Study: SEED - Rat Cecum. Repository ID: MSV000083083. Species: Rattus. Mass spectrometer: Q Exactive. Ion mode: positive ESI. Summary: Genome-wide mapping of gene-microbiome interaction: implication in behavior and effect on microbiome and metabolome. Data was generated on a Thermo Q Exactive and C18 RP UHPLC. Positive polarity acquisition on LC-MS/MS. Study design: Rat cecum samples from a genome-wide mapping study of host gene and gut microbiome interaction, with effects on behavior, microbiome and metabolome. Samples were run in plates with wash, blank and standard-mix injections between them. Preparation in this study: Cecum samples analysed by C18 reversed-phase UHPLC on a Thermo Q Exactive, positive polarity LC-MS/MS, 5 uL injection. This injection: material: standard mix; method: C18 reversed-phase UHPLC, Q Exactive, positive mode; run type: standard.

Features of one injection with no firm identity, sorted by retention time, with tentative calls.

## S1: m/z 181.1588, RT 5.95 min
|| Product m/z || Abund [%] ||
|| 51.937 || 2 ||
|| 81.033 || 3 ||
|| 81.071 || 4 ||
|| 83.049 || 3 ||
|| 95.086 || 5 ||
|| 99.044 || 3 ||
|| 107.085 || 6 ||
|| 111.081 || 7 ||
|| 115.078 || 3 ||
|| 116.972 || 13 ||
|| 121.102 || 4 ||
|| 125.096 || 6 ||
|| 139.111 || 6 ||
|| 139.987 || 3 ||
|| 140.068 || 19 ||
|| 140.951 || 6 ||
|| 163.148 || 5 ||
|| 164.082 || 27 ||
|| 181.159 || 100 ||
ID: Tentative composition C12H21O+.

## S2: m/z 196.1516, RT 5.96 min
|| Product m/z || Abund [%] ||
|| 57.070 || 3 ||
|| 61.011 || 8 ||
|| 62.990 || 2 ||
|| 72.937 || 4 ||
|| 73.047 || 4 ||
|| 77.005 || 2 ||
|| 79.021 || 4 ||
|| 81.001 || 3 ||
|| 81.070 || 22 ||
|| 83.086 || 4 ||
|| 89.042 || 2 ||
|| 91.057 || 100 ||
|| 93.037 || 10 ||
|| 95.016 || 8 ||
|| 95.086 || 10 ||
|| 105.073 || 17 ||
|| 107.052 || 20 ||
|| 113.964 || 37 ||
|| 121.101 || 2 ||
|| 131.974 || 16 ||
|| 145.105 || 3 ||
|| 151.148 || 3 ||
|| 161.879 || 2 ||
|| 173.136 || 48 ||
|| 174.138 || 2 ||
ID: Unassigned.

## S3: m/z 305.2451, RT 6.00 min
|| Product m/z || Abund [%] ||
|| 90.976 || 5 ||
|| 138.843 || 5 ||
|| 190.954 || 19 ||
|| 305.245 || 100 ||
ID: Composition C18H34NaO2+; not identified further. This ion alone may not settle the call.
